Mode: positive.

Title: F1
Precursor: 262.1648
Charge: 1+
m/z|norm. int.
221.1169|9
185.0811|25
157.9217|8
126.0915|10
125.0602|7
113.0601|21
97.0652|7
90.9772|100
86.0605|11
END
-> By mass alone: 126.0915 C7H12NO+, 113.0601 C6H9O2+, 97.0652 C6H9O+, 86.0605 C4H8NO+. Formula: undetermined. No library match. Elutes at 331 s.

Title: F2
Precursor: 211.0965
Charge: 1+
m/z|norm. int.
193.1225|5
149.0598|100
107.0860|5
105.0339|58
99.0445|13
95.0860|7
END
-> [M+H]+ of C11H14O4, probably 2-(2-Hydroxyethoxy)ethyl benzoate, O=C(OCCOCCO)c1ccccc1. Likely class: Benzene and substituted derivatives. Confidence 0.74. Elutes at 340 s.
Peaks: 95.0860: C7H11+; 99.0445: C5H7O2+; 105.0339: C7H5O+ benzoyl; 107.0860: C8H11+; 149.0598: C9H9O2+ (piece *CCOC(=O)c1ccccc1)
Ranked candidates for C11H14O4 [M+H]+: 2-(2-Hydroxyethoxy)ethyl benzoate, O=C(OCCOCCO)c1ccccc1 74%; other 26%

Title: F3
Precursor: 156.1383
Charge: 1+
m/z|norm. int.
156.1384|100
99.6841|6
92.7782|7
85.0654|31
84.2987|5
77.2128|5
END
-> Ion formula probably C9H18NO+. Possibly formed in the source. Confidence 0.84. Elutes at 346 s.
Peaks: 85.0654: C5H9O+; 156.1384: C9H18NO+ precursor

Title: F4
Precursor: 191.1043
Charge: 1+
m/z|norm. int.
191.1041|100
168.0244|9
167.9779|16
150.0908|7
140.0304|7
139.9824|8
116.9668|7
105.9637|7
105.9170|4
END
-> Composition C10H16NaO2+; not identified further. This ion alone may not settle the call. Elutes at 354 s.

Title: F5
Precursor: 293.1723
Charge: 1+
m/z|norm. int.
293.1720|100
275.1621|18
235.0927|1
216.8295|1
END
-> Ion formula probably C15H26NaO4+. Likely class: Prenol lipids. Confidence 0.83. Elutes at 356 s.
Peaks: 275.1621: C15H24NaO3+; 293.1720: C15H26NaO4+ precursor
Ranked candidates for C15H26O4 [M+Na]+: Xylariterpenoid F, CC(C)(O)C(O)CCC1(C)C2CC(=O)C(C)(O)C1C2 7%; 5alpha,10alpha,11-Trihydroxyamorphan-3-one, CC1C(=O)CC2C(C1O)C(C(C)(C)O)CCC2(C)O 3%; other 90%

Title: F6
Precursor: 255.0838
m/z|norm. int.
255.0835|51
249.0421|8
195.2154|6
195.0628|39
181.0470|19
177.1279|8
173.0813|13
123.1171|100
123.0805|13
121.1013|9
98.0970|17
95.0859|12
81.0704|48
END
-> Ion formula probably C10H16NaO6+. Confidence 0.79. Elutes at 376 s.
Peaks: 81.0704: C6H9+; 95.0859: C7H11+; 123.0805: C8H11O+; 173.0813: C8H13O4+; 181.0470: C7H10NaO4+; 195.0628: C8H12NaO4+; 255.0835: C10H16NaO6+ precursor

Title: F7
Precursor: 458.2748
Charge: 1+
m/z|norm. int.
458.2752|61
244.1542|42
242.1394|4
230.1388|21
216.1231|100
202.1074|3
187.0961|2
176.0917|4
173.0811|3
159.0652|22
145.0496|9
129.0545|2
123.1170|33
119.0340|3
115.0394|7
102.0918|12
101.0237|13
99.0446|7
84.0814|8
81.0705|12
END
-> Tentatively CCCOC(=O)CCC(=O)OC1CC(C)(C)N(CCOC(=O)CCC(=O)OC)C(C)(C)C1 (C23H39NO8, [M+H]+). Likely class: Carboxylic acids and derivatives. Confidence 0.63. Elutes at 379 s.
Peaks: 81.0705: C6H9+; 84.0814: C5H10N+; 99.0446: C5H7O2+; 101.0237: C4H5O3+; 102.0918: C5H12NO+; 115.0394: C5H7O3+; 123.1170: C9H15+; 145.0496: C6H9O4+; 159.0652: C7H11O4+; 216.1231: C10H18NO4+; 230.1388: C11H20NO4+; 244.1542: C12H22NO4+; 458.2752: C23H40NO8+ precursor
Ranked candidates for C23H39NO8 [M+H]+: CCCOC(=O)CCC(=O)OC1CC(C)(C)N(CCOC(=O)CCC(=O)OC)C(C)(C)C1 63%; other 37%

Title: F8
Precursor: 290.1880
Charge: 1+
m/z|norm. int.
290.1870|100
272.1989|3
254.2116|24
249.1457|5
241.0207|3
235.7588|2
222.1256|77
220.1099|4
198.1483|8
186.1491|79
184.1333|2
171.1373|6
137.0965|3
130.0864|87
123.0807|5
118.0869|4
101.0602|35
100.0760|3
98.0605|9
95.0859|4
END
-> Neutral losses: C5H8 to 222.1256. Candidate ion formulas, none certain: C14H29NO3P+ (74% of fragment height). Top candidate: [M+H]+ of C14H28NO3P. If C14H29NO3P+: main product ions: 222.1256 C9H21NO3P+, 220.1099 C9H19NO3P+, 95.0859 C7H11+. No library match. Elutes at 381 s.

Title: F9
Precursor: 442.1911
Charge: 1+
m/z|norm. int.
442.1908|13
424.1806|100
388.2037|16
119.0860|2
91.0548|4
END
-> Neutral losses: H2O to 424.1806. Candidate ion formulas, none certain: C23H34Cl2NO3+ (95% of fragment height). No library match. Elutes at 391 s.

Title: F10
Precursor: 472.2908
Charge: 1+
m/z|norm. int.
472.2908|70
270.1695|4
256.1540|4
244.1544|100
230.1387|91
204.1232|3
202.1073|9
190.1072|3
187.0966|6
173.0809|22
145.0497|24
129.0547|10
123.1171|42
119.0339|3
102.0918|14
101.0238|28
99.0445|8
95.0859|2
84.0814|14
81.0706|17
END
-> Ion formula probably C24H42NO8+. Confidence 0.87. Elutes at 413 s.
Peaks: 81.0706: C6H9+; 84.0814: C5H10N+; 99.0445: C5H7O2+; 101.0238: C4H5O3+; 102.0918: C5H12NO+; 123.1171: C9H15+; 129.0547: C6H9O3+; 145.0497: C6H9O4+; 173.0809: C8H13O4+; 187.0966: C9H15O4+; 202.1073: C9H16NO4+; 230.1387: C11H20NO4+; 244.1544: C12H22NO4+; 472.2908: C24H42NO8+ precursor

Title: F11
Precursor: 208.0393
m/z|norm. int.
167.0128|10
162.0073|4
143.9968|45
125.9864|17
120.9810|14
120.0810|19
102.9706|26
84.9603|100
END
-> Reads as calcium adduct ion (CaC7H10N3O2+). Confidence 0.80. Elutes at 424 s.

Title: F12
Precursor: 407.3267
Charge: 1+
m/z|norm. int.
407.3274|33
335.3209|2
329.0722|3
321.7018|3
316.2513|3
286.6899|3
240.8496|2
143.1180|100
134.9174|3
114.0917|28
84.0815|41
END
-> Ion formula probably C24H43N2O3+. Confidence 0.82. Elutes at 437 s.
Peaks: 84.0815: C5H10N+; 114.0917: C6H12NO+; 143.1180: C7H15N2O+; 407.3274: C24H43N2O3+ precursor

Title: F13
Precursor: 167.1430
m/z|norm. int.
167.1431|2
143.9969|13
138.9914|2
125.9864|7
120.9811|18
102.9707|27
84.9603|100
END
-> Composition C11H19O+; not identified further. This ion alone may not settle the call. Much of the strong signal is not assigned to this ion. Elutes at 439 s.

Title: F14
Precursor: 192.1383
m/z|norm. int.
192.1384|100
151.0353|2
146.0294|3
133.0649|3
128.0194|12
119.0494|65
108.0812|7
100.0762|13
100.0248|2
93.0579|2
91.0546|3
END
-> [M+H]+ of C12H17NO; probably DEET, CCN(CC)C(=O)c1cccc(C)c1 or a near isomer. Likely class: Benzene and substituted derivatives. Confidence 0.76. Elutes at 440 s.
Peaks: 100.0762: C5H10NO+; 108.0812: C7H10N+; 119.0494: C8H7O+; 133.0649: C9H9O+; 192.1384: C12H18NO+ precursor
Ranked candidates for C12H17NO [M+H]+: DEET, CCN(CC)C(=O)c1cccc(C)c1 44%; N,N-diethyl-4-methylbenzamide, CCN(CC)C(=O)c1ccc(C)cc1 4%; other 52%

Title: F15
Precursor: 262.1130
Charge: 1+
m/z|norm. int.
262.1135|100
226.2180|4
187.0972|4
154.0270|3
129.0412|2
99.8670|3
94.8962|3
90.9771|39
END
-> Ion formula probably C13H18NaO4+. What was isolated is the M+1 isotope of that ion. Elutes at 442 s.

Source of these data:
Source given for the study: environmental samples
Mass spectrometer: Q Exactive
Sample: method: acidic mobile phase; setting: surface seawater, pier; material: seawater dissolved organic matter
Project: 2D-DOM I
Repository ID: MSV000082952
